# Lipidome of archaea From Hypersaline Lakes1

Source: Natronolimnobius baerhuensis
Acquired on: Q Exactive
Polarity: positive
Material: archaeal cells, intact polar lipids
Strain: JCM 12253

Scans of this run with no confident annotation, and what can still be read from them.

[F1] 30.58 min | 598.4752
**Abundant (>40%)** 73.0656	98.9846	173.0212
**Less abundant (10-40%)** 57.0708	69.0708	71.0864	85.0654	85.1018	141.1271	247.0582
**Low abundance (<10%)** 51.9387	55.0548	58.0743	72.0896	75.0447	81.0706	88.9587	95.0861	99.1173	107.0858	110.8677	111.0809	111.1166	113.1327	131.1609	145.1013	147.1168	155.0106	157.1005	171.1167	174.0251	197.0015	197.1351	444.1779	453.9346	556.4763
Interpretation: Low-mass fragments fit 145.1013 C11H13+, 113.1327 C8H17+, 107.0858 C8H11+, 99.1173 C7H15+, 95.0861 C7H11+, 85.1018 C6H13+, 85.0654 C5H9O+, 75.0447 C3H7O2+, 73.0656 C4H9O+.

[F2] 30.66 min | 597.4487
**Abundant (>40%)** 71.0863 [C5H11+]	98.9846 [H4O4P+]	173.0210 [C3H10O6P+]	597.4485 [precursor]
**Less abundant (10-40%)** 57.0708 [C4H9+]	85.1018 [C6H13+]
**Low abundance (<10%)** 69.0706	75.0447 [C3H7O2+]	83.0862 [C6H11+]	97.1016 [C7H13+]	99.1172 [C7H15+]	111.1172 [C8H15+]	113.1327 [C8H17+]	127.1482 [C9H19+]	141.1637	155.0103 [C3H8O5P+]	247.0574	523.4121
Interpretation: Ion C31H66O8P+, likely [M+H]+ of C31H65O8P; structure open. Estimated probability 0.97.

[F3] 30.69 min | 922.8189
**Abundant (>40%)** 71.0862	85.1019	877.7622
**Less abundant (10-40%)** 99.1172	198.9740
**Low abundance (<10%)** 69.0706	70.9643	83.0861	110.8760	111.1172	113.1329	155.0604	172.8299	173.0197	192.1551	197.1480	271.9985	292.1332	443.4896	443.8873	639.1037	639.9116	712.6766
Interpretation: Neutral losses: C2H7N to 877.7622. Low-mass fragments fit 113.1329 C8H17+, 111.1172 C8H15+, 99.1172 C7H15+, 85.1019 C6H13+, 83.0861 C6H11+, 71.0862 C5H11+, 69.0706 C5H9+.

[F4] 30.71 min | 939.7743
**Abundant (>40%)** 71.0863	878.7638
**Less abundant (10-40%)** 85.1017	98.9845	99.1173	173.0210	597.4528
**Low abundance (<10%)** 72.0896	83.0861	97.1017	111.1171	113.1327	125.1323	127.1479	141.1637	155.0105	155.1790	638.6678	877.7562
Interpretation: Low-mass fragments fit 113.1327 C8H17+, 111.1171 C8H15+, 99.1173 C7H15+, 97.1017 C7H13+, 85.1017 C6H13+, 83.0861 C6H11+, 71.0863 C5H11+.

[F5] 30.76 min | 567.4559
**Abundant (>40%)** 69.0707 [C5H9+]	73.0656 [C4H9O+]
**Less abundant (10-40%)** 81.0705 [C6H9+]	93.0704 [C7H9+]	95.0859 [C7H11+]	107.0861 [C8H11+]	109.1016 [C8H13+]	119.0856 [C9H11+]	121.1011 [C9H13+]	123.1171 [C9H15+]	133.1014 [C10H13+]	135.1169 [C10H15+]	141.1275 [C9H17O+]	145.1014 [C11H13+]	157.1011 [C12H13+]
**Low abundance (<10%)** 55.0551 [C4H7+]	83.0860	105.0702 [C8H9+]	137.1328	143.0854	147.1171 [C11H15+]	149.1329 [C11H17+]	159.1166 [C12H15+]	161.1321	169.1003	171.1165	173.1324 [C13H17+]	175.1478	183.1169 [C14H15+]	185.1320	197.1328	201.1641 [C15H21+]	209.1324 [C16H17+]	211.1487 [C16H19+]	326.0641	567.4541 [precursor]
Interpretation: Tentative composition C41H59O+. Estimated probability 0.57.
Candidates for C41H58O [M+H]+, with the chance of each: COC(C)(C)CCCC(C)=CC=CC(C)=CC=CC(C)=CC=CC=C(C)C=CC=C(C)C=CC=C(C)C=CC=C(C)C 0.17 | not listed 0.83

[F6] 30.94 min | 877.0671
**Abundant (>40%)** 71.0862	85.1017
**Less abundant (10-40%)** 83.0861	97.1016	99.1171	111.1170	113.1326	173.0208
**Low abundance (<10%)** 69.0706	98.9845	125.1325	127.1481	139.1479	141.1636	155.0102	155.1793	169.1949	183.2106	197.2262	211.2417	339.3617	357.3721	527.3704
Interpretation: Low-mass fragments fit 127.1481 C9H19+, 125.1325 C9H17+, 113.1326 C8H17+, 111.1170 C8H15+, 99.1171 C7H15+, 97.1016 C7H13+, 85.1017 C6H13+, 83.0861 C6H11+, 71.0862 C5H11+, 69.0706 C5H9+.

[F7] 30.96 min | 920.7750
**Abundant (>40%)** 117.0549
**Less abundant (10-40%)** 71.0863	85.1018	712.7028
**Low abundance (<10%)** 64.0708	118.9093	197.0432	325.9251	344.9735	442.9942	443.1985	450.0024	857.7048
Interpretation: Low-mass fragments fit 117.0549 C5H9O3+, 85.1018 C6H13+, 71.0863 C5H11+.

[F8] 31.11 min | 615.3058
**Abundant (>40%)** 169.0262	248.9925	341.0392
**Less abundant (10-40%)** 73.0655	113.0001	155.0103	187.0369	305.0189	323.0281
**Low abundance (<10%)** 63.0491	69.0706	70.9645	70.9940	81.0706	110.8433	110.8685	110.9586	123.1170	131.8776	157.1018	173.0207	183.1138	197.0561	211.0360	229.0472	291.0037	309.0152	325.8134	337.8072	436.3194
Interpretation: Low-mass fragments fit 157.1018 C12H13+, 123.1170 C9H15+, 81.0706 C6H9+, 73.0655 C4H9O+, 69.0706 C5H9+.
